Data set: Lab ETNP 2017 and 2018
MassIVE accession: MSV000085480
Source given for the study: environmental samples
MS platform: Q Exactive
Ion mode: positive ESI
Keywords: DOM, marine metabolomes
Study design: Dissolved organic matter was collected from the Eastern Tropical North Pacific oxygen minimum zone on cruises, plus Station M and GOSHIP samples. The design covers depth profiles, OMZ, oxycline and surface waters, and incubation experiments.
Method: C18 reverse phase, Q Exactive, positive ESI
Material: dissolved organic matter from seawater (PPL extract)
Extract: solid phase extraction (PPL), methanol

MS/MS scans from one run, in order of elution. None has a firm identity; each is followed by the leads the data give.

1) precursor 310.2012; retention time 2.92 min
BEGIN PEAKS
124.112[33%] C8H14N+,
184.133[7%] C10H18NO2+,
232.099[1%],
236.091[2%],
246.112[2%],
248.128[1%],
250.143[2%] C14H20NO3+,
264.120[2%],
266.211[4%] C16H28NO2+,
274.108[2%],
292.120[6%],
292.157[3%],
293.118[4%],
310.201[100%] precursor
END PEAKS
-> Likely formula C17H27NO4 ([M+H]+, ion C17H28NO4+). Confidence 0.70.

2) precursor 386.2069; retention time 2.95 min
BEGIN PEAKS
199.087[6%] C12H11N2O+,
214.086[5%] C13H12NO2+,
238.159[5%] C17H20N+,
259.108[13%] C14H15N2O3+,
281.165[17%] C18H21N2O+,
287.129[4%],
298.181[4%] C19H24NO2+,
305.103[3%],
333.135[7%],
341.186[36%] C20H25N2O3+,
351.109[6%],
351.146[7%],
369.113[4%],
386.209[100%] precursor
END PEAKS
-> Likely formula C21H27N3O4 ([M+H]+, ion C21H28N3O4+). Confidence 0.83.

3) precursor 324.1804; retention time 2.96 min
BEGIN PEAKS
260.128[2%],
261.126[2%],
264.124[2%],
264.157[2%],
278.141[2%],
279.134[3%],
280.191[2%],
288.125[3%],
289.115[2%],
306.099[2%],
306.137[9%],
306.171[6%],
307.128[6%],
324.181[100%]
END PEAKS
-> Best ion formula, uncertain: C17H26NO5+.

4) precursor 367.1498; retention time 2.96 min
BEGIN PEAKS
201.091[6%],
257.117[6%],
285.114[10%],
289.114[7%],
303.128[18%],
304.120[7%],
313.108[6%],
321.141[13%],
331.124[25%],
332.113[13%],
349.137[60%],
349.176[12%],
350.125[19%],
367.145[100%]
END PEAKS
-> Losses from the precursor: H2O + NH3 to 332.113. No confident formula. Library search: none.

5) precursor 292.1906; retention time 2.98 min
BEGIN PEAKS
141.070[2%] C11H9+,
160.112[3%] C11H14N+,
176.143[3%] C12H18N+,
204.102[1%] C12H14NO2+,
218.118[1%] C13H16NO2+,
230.154[1%] C15H20NO+,
232.097[1%],
246.151[1%],
274.094[2%],
274.110[2%],
274.145[4%],
274.180[7%] C17H24NO2+,
275.140[1%],
292.191[100%] precursor
END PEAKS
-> Likely formula C17H25NO3 ([M+H]+, ion C17H26NO3+). Confidence 0.77.

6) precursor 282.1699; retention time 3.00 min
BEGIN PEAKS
152.143[1%] C10H18N+,
208.134[1%] C12H18NO2+,
218.117[2%] C13H16NO2+,
222.113[1%] C12H16NO3+,
222.149[3%] C13H20NO2+,
236.093[1%],
236.126[2%],
236.164[3%] C14H22NO2+,
246.112[2%],
264.085[3%],
264.124[8%],
264.160[7%] C15H22NO3+,
265.117[2%],
282.171[100%] precursor
END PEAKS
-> Best ion formula, uncertain: C15H24NO4+. Confidence 0.85.

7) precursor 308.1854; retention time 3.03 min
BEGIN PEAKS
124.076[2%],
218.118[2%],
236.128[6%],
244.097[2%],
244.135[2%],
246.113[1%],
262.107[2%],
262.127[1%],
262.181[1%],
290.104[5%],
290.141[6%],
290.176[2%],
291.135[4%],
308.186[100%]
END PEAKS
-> Ion formula C17H26NO4+; adduct and structure open.

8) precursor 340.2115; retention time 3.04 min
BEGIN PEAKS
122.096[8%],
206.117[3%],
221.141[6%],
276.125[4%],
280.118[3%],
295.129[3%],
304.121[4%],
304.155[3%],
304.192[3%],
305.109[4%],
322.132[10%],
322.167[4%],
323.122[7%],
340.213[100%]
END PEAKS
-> Best ion formula, uncertain: C18H30NO5+.

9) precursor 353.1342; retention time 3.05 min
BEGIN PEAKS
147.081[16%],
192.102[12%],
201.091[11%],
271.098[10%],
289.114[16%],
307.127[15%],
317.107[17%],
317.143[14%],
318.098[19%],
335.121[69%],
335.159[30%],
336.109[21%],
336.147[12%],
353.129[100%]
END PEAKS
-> Losses from the precursor: NH3 to 336.109, H2O + NH3 to 318.098. No confident formula. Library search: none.

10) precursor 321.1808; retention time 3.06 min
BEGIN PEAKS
124.076[2%] C7H10NO+,
138.091[7%] C8H12NO+,
147.117[3%] C11H15+,
180.102[6%] C10H14NO2+,
207.138[8%] C13H19O2+,
258.113[2%] C15H16NO3+,
261.124[3%] C14H17N2O3+,
275.138[5%] C15H19N2O3+,
285.120[2%],
303.095[2%],
303.133[11%],
303.170[3%] C17H23N2O3+,
304.119[2%],
321.182[100%] precursor
END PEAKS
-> Best ion formula, uncertain: C17H25N2O4+. The call may need more than this one scan. Confidence 0.59.

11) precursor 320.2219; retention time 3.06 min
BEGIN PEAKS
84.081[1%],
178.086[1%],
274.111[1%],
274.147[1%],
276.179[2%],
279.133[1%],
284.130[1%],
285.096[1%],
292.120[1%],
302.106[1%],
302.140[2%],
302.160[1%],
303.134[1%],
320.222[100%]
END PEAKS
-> Likely formula C19H29NO3 ([M+H]+, ion C19H30NO3+).

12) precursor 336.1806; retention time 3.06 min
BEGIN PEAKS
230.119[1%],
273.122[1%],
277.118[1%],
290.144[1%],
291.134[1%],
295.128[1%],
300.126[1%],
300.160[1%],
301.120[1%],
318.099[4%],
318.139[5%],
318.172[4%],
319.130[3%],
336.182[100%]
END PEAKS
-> Best ion formula, uncertain: C18H26NO5+. A better scan would help confirm this.

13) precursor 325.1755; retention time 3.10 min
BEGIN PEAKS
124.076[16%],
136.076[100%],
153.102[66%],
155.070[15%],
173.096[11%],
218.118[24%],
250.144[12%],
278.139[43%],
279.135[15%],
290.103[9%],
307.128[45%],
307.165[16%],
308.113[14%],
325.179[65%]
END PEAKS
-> Losses from the precursor: H2O to 307.165, C2H6O to 279.135, C2H5NO2 to 250.144. Fragments with one fitting formula: 155.070 C8H11O3+, 153.102 C8H13N2O+, 136.076 C8H10NO+, 124.076 C7H10NO+. No confident formula. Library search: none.

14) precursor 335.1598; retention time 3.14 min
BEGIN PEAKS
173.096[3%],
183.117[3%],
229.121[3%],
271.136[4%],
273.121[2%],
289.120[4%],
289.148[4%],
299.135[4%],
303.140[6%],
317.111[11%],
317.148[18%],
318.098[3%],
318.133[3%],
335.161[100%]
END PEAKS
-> Best ion formula, uncertain: C17H23N2O5+. The call may need more than this one scan.

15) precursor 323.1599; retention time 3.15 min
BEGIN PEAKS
124.076[5%] C7H10NO+,
138.091[8%] C8H12NO+,
249.124[4%] C13H17N2O3+,
259.104[5%],
263.105[5%],
277.117[11%] C14H17N2O4+,
277.154[6%] C15H21N2O3+,
287.100[5%],
287.135[5%],
305.112[22%],
305.149[28%] C16H21N2O4+,
306.098[5%],
306.141[11%],
323.161[100%] precursor
END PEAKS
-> Best ion formula, uncertain: C16H23N2O5+. A better scan would help confirm this. Confidence 0.80.

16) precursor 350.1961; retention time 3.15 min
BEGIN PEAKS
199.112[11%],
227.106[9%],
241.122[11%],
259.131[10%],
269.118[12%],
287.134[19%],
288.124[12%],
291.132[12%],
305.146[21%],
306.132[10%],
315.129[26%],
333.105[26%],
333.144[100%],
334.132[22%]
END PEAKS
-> Best ion formula, uncertain: C19H28NO5+. A better scan would help confirm this. Much of the strong signal is not assigned to this ion.

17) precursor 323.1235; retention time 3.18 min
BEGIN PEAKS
124.076[11%] C7H10NO+,
138.091[12%] C8H12NO+,
216.102[11%] C13H14NO2+,
259.106[14%] C11H17NO6+•,
259.137[11%],
260.092[10%] C14H14NO4+,
263.140[13%],
277.118[25%] C14H17N2O4+,
277.154[12%],
287.135[14%],
305.112[66%] C15H17N2O5+,
305.149[64%],
306.139[12%],
323.121[100%] precursor
END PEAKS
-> Likely formula C15H18N2O6 ([M+H]+, ion C15H19N2O6+). Confidence 0.79.

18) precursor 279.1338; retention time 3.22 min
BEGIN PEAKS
110.060[5%] C6H8NO+,
149.023[18%] C8H5O3+,
150.055[7%] C8H8NO2+,
173.096[7%] C12H13O+,
188.107[7%] C12H14NO+,
216.102[7%] C13H14NO2+,
219.057[45%],
233.131[14%],
234.113[17%] C13H16NO3+,
235.146[5%],
244.097[11%] C14H14NO3+,
261.125[33%],
262.107[30%] C14H16NO4+,
279.135[100%] precursor
END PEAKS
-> Likely formula C14H18N2O4 ([M+H]+, ion C14H19N2O4+). A better scan would help confirm this. Confidence 0.75.
Chance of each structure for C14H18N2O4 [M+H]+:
- alpha-ribazole, Cc1cc2ncn(C3OC(CO)C(O)C3O)c2cc1C (10%)
- other (90%)

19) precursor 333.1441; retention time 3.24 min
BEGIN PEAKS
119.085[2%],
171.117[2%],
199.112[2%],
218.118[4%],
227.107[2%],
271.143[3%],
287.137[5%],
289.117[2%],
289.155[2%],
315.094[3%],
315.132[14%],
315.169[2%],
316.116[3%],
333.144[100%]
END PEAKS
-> Likely formula C17H20N2O5 ([M+H]+, ion C17H21N2O5+).

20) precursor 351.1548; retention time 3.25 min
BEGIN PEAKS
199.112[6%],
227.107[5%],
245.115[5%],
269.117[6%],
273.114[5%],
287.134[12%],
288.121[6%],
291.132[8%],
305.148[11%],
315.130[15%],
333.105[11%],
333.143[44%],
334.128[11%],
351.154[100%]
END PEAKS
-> Best ion formula, uncertain: C17H23N2O6+. A better scan would help confirm this.

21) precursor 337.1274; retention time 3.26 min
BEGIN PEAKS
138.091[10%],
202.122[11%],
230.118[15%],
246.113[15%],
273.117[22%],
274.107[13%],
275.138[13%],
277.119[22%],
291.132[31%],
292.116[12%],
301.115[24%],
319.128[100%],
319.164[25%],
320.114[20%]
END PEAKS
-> Fragments with one fitting formula: 138.091 C8H12NO+. No confident formula. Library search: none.

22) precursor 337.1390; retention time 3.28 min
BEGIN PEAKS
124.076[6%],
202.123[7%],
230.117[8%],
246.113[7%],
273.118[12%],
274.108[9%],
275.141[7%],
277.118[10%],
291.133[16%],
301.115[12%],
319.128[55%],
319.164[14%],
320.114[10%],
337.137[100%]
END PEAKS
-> Losses from the precursor: H2O to 319.128, CH2O2 to 291.133, C2H4O2 to 277.118. Fragments with one fitting formula: 124.076 C7H10NO+. No confident formula. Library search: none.

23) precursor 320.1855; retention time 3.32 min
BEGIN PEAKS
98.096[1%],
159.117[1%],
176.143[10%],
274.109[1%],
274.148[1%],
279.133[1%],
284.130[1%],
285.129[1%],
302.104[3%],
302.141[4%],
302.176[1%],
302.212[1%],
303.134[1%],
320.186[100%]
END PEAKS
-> Likely formula C18H25NO4 ([M+H]+, ion C18H26NO4+).

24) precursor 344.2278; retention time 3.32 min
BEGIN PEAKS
89.060[100%] C4H9O2+,
133.086[72%] C6H13O3+,
177.112[18%] C8H17O4+,
245.117[12%],
263.093[8%],
263.127[10%],
281.102[9%],
291.087[7%],
291.123[17%],
309.097[16%],
309.134[22%],
327.108[9%],
327.144[14%],
327.201[39%] C14H31O8+
END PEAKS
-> [M+NH4]+ of C14H30O8; probably heptaethylene glycol, OCCOCCOCCOCCOCCOCCOCCO or a near isomer. Confidence 0.89.
Chance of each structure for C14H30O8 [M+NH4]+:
- heptaethylene glycol, OCCOCCOCCOCCOCCOCCOCCO (14%)
- other (86%)

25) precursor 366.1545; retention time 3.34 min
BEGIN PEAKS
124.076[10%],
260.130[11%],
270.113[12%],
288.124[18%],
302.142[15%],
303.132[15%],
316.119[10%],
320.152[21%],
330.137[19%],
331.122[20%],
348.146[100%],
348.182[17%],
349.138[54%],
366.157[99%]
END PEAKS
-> Best ion formula, uncertain: C18H24NO7+.

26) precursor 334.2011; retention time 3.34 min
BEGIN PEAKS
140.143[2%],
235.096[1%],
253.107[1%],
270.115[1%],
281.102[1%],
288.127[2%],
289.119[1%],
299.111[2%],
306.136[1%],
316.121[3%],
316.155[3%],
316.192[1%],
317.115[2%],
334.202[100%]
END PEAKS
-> Best ion formula, uncertain: C19H28NO4+. A better scan would help confirm this.

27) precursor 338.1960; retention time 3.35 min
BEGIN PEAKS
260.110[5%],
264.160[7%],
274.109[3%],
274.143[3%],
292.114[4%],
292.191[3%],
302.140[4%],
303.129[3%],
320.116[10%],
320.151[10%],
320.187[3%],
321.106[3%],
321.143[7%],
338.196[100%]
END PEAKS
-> Best ion formula, uncertain: C18H28NO5+. This ion alone may not settle the call.

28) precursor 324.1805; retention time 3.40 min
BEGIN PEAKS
178.159[15%] C12H20N+,
260.128[4%] C15H18NO3+,
260.163[3%] C16H22NO2+,
278.140[4%],
278.175[4%] C16H24NO3+,
279.134[3%],
288.125[4%],
288.160[2%],
289.113[2%],
306.098[3%],
306.136[11%],
306.170[5%] C17H24NO4+,
307.128[6%],
324.181[100%] precursor
END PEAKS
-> Best ion formula, uncertain: C17H26NO5+. Confidence 0.52.

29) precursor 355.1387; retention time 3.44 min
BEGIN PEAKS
189.091[29%] C12H13O2+,
203.106[28%] C13H15O2+,
231.102[24%] C14H15O3+,
273.113[45%] C16H17O4+,
273.149[24%],
291.126[42%],
292.118[28%],
301.108[23%] C17H17O5+,
309.142[25%],
319.120[59%],
320.116[46%],
337.134[100%],
338.123[54%],
355.139[80%] precursor
END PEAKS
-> Likely formula C17H22O8 ([M+H]+, ion C17H23O8+). Confidence 0.90.
